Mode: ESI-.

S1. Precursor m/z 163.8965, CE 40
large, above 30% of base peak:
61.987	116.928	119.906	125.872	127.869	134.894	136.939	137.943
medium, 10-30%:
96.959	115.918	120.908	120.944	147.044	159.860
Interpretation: Reads as inorganic or metal-containing ion. Observed at 0.4 min.

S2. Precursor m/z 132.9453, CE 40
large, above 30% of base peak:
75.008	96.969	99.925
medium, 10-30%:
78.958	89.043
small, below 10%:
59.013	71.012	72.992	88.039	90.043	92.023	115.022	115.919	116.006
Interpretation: Neutral losses: HCl to 96.969. Formula: undetermined. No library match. Observed at 0.5 min.

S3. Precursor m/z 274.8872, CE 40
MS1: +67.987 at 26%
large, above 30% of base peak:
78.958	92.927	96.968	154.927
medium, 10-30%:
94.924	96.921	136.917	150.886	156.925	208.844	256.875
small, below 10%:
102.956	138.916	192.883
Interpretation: Reads as inorganic or metal-containing ion. Observed at 0.4 min.

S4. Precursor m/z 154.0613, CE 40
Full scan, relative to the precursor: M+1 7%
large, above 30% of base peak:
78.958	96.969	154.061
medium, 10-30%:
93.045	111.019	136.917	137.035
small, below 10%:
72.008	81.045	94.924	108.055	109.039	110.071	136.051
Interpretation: The ion is C6H8N3O2-. Some main peaks are unassigned, so the spectrum may be mixed. Observed at 0.5 min.

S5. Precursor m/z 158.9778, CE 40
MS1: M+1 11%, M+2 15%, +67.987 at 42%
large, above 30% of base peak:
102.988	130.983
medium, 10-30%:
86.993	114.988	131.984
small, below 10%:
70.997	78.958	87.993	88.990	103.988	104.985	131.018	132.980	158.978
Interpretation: Neutral losses: CO to 130.983, CO2 to 114.988. Formula: undetermined. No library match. Observed at 0.4 min.

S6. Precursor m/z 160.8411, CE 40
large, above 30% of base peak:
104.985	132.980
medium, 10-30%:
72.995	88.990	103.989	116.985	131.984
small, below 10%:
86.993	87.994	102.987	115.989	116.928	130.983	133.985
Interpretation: Reads as inorganic or metal-containing ion. The spectrum may be mixed. Observed at 0.4 min.

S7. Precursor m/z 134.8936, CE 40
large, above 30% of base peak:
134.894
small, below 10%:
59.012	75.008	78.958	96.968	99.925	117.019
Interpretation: Reads as inorganic or metal-containing ion. Observed at 0.5 min.

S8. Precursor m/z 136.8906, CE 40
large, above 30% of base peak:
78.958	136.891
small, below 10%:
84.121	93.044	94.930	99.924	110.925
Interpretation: Reads as inorganic or metal-containing ion. Observed at 0.5 min.

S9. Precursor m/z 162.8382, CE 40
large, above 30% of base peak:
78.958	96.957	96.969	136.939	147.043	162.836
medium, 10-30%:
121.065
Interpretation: Reads as inorganic or metal-containing ion. The spectrum may be mixed. Observed at 0.4 min.

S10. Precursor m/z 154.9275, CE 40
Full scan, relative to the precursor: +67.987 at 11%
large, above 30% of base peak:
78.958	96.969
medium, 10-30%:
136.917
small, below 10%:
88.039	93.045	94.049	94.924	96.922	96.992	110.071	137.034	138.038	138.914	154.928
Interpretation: Reads as inorganic or metal-containing ion. Observed at 0.5 min.

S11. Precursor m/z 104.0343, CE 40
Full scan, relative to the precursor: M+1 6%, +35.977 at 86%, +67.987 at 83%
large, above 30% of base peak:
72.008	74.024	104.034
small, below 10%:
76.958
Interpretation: Ion C3H6NO3-, likely [M-H]- of C3H7NO3; structure open. Observed at 0.4 min.
Candidates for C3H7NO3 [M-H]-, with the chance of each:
SERINE, NC(CO)C(=O)O (14%)
2,3-dihydroxypropanamide, NC(=O)C(O)CO (3%)
something else (83%)
Assigned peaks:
104.034 precursor
74.024 C2H4NO2- (loss of CH2O)
72.008 C2H2NO2- (loss of CH4O)

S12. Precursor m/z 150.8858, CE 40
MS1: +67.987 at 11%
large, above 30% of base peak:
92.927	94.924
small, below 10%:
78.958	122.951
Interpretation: Reads as inorganic or metal-containing ion. Observed at 0.5 min.

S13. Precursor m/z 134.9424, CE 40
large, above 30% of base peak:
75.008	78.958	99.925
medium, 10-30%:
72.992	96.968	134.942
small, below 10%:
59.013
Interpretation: Reads as inorganic or metal-containing ion. The spectrum may be mixed. Observed at 0.5 min.

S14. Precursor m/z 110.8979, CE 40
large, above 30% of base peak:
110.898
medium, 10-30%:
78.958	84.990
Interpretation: Reads as inorganic or metal-containing ion. This scan alone may not settle the call. Observed at 0.4 min.

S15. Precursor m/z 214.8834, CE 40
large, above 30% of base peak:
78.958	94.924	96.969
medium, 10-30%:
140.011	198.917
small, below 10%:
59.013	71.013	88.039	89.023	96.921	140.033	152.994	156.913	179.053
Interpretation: Reads as inorganic or metal-containing ion. The spectrum may be mixed. Observed at 0.5 min.

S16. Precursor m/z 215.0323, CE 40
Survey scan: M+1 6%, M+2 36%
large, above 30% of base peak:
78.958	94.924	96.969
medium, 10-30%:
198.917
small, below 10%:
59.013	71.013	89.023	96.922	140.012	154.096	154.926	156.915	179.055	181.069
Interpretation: [M-H]- of C5H13O7P; best candidate, uncertain: 2-C-Methylerythritol 4-phosphate, CC(O)(CO)C(O)COP(=O)(O)O. Class: Organic phosphoric acids and derivatives. Observed at 0.5 min.
Candidates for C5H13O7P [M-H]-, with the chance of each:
2-C-Methylerythritol 4-phosphate, CC(O)(CO)C(O)COP(=O)(O)O (56%)
[(3S,4R)-3,4,5-trihydroxypentyl] dihydrogen phosphate, O=P(O)(O)OCCC(O)C(O)CO (in silico) (3%)
something else (41%)
Assigned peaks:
96.969 H2O4P- (loss of C5H10O3)
78.958 O3P- (loss of C5H12O4)

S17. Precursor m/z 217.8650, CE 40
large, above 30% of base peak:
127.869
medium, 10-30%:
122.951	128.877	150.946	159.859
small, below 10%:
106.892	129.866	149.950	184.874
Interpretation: Reads as inorganic or metal-containing ion. Observed at 0.4 min.

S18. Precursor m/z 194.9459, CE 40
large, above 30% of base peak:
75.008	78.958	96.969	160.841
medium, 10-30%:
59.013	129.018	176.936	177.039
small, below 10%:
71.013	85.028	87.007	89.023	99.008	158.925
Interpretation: Likely salt cluster ion: C2H5O6PK-. The spectrum may be mixed. Observed at 0.5 min.

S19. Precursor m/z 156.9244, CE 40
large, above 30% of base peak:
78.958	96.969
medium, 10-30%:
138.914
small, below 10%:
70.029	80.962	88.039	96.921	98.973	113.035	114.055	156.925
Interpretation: Reads as inorganic or metal-containing ion. Observed at 0.5 min.

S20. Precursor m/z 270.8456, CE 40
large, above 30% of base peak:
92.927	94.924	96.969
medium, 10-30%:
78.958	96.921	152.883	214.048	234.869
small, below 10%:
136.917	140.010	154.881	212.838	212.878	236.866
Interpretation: Reads as inorganic or metal-containing ion. Observed at 0.5 min.

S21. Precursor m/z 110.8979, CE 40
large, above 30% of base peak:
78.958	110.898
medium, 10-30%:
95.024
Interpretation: Reads as inorganic or metal-containing ion. This scan alone may not settle the call. Observed at 0.5 min.

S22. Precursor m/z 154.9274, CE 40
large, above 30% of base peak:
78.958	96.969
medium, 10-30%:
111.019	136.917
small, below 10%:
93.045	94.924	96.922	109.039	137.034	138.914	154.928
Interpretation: Reads as inorganic or metal-containing ion. Observed at 0.5 min.

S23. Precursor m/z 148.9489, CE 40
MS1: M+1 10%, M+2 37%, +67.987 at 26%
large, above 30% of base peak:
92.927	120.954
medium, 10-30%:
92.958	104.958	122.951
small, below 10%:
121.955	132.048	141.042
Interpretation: Reads as inorganic or metal-containing ion. Observed at 0.4 min.

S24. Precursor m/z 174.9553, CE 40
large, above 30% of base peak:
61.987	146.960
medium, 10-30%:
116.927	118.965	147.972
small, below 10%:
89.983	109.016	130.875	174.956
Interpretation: Reads as inorganic or metal-containing ion. Observed at 0.4 min.

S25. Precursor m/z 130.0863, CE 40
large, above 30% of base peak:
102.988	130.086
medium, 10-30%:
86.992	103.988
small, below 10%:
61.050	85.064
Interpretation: Ion formula probably C6H12NO2-. Some main peaks are unassigned, so the spectrum may be mixed. Observed at 0.4 min.

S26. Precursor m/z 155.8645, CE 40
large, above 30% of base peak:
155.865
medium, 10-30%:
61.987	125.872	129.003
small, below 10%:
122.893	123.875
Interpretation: Reads as inorganic or metal-containing ion. Observed at 0.4 min.

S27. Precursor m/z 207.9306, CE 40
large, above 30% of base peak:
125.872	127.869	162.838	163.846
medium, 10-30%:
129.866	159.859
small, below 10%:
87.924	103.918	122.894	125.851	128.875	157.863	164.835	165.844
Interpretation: Reads as inorganic or metal-containing ion. The spectrum may be mixed. Observed at 0.4 min.

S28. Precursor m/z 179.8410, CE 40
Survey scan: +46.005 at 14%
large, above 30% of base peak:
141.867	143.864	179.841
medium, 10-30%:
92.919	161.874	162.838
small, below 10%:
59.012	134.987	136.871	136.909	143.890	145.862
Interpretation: Reads as inorganic or metal-containing ion. Observed at 0.4 min.

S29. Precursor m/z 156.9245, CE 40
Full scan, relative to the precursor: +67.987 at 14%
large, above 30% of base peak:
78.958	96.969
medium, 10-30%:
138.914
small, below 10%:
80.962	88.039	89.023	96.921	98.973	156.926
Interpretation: Reads as inorganic or metal-containing ion. Observed at 0.5 min.

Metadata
Organism or sample type: Homo sapiens
Mass spectrometer: Thermo Q Exactive HF-X Orbitrap
Sample metadata: strain: SNU-668 Erastin-resistant; material: gastric cancer cells; method: negative ion mode; genotype: non-targeting control shRNA; sample source: NC3; treatment: Control
Title: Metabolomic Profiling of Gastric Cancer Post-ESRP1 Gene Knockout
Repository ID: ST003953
